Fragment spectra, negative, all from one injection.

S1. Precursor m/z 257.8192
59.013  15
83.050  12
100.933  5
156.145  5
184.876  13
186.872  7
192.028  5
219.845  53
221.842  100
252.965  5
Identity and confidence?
Likely inorganic or metal-containing ion. Estimated probability 0.80. RT 5.9 min. Collision energy 35.

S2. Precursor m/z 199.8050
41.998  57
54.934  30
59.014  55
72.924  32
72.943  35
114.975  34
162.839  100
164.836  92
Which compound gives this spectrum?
Likely inorganic or metal-containing ion. Estimated probability 0.80. RT 6.0 min. Collision energy 35.

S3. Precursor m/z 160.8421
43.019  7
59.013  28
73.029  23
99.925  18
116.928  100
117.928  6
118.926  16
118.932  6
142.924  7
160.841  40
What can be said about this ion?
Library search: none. No confident formula. RT 5.9 min. Collision energy 35.

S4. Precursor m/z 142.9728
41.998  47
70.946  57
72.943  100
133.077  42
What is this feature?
Likely inorganic or metal-containing ion. A better scan would help confirm this. Estimated probability 0.77. RT 6.0 min. Collision energy 35.

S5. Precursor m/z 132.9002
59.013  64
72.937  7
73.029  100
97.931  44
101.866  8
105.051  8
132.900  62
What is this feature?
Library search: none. No confident formula. RT 6.0 min. Collision energy 35.

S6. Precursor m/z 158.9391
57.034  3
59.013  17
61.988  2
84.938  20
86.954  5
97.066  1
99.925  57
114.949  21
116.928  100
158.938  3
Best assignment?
Likely inorganic or metal-containing ion. Estimated probability 0.80. RT 5.9 min. Collision energy 35.

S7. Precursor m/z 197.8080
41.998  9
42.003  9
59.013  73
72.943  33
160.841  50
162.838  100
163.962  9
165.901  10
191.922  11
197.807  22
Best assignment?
Likely inorganic or metal-containing ion. Estimated probability 0.80. RT 6.0 min. Collision energy 35.

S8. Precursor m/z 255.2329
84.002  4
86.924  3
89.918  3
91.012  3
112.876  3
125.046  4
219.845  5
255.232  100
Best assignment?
Tentative composition C16H31O2-. RT 6.0 min. Collision energy 35.

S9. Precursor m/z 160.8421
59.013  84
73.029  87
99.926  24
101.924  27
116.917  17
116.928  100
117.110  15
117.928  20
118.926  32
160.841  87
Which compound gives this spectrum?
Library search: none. No confident formula. RT 6.0 min. Collision energy 35.

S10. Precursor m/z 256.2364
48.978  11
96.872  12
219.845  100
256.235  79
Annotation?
The ion is C16H31O2-. What was isolated is the M+1 isotope of that ion. The spectrum may be mixed. RT 6.0 min. Collision energy 35.

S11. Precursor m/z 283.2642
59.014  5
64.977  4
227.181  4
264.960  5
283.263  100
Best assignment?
Ion C18H35O2-, likely [M-H]- of C18H36O2; structure open. RT 5.9 min. Collision energy 35.

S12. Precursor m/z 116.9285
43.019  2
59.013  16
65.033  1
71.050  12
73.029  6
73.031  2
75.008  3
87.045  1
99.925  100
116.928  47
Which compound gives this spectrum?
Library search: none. No confident formula. RT 6.0 min. Collision energy 35.

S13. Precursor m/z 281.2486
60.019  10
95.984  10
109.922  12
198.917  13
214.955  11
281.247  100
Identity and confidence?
Tentative composition C18H33O2-. RT 5.9 min. Collision energy 35.

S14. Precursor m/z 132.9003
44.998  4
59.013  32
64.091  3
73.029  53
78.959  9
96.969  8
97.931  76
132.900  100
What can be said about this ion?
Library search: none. No confident formula. RT 5.9 min. Collision energy 35.

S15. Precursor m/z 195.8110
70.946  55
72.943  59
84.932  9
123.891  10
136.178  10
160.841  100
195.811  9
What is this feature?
Likely inorganic or metal-containing ion. Estimated probability 0.80. RT 6.0 min. Collision energy 35.

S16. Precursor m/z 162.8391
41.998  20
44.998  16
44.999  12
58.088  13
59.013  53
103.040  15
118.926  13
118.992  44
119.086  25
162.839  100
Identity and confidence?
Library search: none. No confident formula. RT 5.9 min. Collision energy 35.

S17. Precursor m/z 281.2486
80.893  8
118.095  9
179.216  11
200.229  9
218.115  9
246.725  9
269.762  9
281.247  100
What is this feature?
Tentative composition C18H33O2-. RT 6.0 min. Collision energy 35.

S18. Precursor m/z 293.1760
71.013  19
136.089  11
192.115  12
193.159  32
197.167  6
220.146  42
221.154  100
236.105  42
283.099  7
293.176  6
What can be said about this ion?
Likely CC(C)(C)C1=CC(O)(CCC(=O)O)C=C(C(C)(C)C)C1=O or a close isomer (C17H26O4, [M-H]-). Estimated probability 0.81. RT 5.9 min. Collision energy 35.
Ranked candidates for C17H26O4 [M-H]-: 0.47 CC(C)(C)C1=CC(O)(CCC(=O)O)C=C(C(C)(C)C)C1=O; 0.53 none of these
Fragment ions: m/z 71.013 C3H3O2-; m/z 136.089 C9H12O-•; m/z 192.115 C12H16O2-•; m/z 193.159 C13H21O-; m/z 220.146 C14H20O2-•; m/z 221.154 C14H21O2- (loss of C3H4O2); m/z 236.105 C13H16O4-•; m/z 293.176 C17H25O4- (precursor)

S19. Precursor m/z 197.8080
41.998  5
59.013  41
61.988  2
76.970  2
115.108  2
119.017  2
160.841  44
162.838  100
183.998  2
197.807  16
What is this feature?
Likely inorganic or metal-containing ion. Estimated probability 0.80. RT 5.9 min. Collision energy 35.

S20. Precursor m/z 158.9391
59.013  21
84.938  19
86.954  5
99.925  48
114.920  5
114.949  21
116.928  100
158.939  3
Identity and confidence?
Likely inorganic or metal-containing ion. Estimated probability 0.80. RT 6.0 min. Collision energy 35.

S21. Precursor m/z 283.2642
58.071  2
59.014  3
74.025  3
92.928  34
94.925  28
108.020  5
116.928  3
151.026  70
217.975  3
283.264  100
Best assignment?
Ion C18H35O2-, likely [M-H]- of C18H36O2; structure open. Some main peaks are unassigned, so the spectrum may be mixed. RT 5.9 min. Collision energy 35.

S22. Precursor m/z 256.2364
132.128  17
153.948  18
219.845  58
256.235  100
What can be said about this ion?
The ion is C16H31O2-. What was isolated is the M+1 isotope of that ion. RT 6.0 min. Collision energy 35.

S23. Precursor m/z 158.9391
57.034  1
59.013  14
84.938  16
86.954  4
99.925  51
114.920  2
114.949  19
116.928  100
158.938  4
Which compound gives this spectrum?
Likely inorganic or metal-containing ion. Estimated probability 0.80. RT 6.0 min. Collision energy 35.

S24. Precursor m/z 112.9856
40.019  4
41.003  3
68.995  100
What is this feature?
Tentatively Trifluoroacetic acid, O=C(O)C(F)(F)F or a related isomer (C2HF3O2, [M-H]-). Likely class: Carboxylic acids and derivatives. Estimated probability 0.52. RT 6.0 min. Collision energy 35.
Ranked candidates for C2HF3O2 [M-H]-: 0.49 Trifluoroacetic acid, O=C(O)C(F)(F)F; 0.51 none of these
Fragment ions: m/z 68.995 CF3- (loss of CO2)

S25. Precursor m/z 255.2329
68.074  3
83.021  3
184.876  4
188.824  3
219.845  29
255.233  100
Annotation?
Tentative composition C16H31O2-. RT 5.9 min. Collision energy 35.

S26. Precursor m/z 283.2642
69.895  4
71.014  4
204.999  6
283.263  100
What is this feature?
Tentative composition C18H35O2-. RT 6.0 min. Collision energy 35.

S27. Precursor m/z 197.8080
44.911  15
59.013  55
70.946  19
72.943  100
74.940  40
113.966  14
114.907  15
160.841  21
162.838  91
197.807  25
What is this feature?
Likely inorganic or metal-containing ion. Estimated probability 0.80. RT 6.0 min. Collision energy 35.

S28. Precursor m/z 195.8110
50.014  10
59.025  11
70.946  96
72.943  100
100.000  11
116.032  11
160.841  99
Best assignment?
Likely inorganic or metal-containing ion. Estimated probability 0.80. The spectrum may be mixed. RT 6.1 min. Collision energy 35.

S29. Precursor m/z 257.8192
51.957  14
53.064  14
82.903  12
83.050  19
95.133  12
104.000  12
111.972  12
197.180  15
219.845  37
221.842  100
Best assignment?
Likely inorganic or metal-containing ion. A better scan would help confirm this. Estimated probability 0.78. RT 6.0 min. Collision energy 35.

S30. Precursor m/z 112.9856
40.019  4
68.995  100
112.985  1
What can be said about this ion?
Tentatively Trifluoroacetic acid, O=C(O)C(F)(F)F or a related isomer (C2HF3O2, [M-H]-). Likely class: Carboxylic acids and derivatives. Estimated probability 0.52. RT 5.9 min. Collision energy 35.
Ranked candidates for C2HF3O2 [M-H]-: 0.49 Trifluoroacetic acid, O=C(O)C(F)(F)F; 0.51 none of these
Fragment ions: m/z 68.995 CF3- (loss of CO2); m/z 112.985 C2F3O2- (precursor)

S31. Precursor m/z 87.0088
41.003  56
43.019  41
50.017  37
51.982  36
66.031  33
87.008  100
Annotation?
The ion is C3H3O3-. RT 6.0 min. Collision energy 35.

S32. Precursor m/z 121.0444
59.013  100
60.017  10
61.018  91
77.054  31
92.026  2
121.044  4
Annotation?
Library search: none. No confident formula. Losses from the precursor: CO2 to 77.054. RT 6.0 min. Collision energy 35.

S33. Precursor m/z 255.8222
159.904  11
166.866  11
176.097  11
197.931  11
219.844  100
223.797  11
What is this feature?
Likely inorganic or metal-containing ion. Estimated probability 0.65. The spectrum may be mixed. RT 5.9 min. Collision energy 35.

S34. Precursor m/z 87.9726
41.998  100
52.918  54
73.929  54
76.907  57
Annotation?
Likely inorganic or metal-containing ion. Estimated probability 0.65. RT 5.9 min. Collision energy 35.

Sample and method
Species: Homo sapiens
MS platform: Thermo Orbitrap Fusion Lumos Tribrid
Study design: Bone marrow serum from leukemia patients 28 days after CD19 CAR T cell therapy was profiled by untargeted metabolomics. The design compares long-term with short-term responders to find immunometabolic determinants of lasting response.
Preparation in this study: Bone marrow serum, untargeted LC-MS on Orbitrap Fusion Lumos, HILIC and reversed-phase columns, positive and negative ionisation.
Run details: time: day 28 after CAR T infusion; treatment: CD19 CAR T cell therapy; method: HILIC negative; clinical group: leukemia, short-term responder to CD19 CAR T therapy; material: bone marrow serum
Project: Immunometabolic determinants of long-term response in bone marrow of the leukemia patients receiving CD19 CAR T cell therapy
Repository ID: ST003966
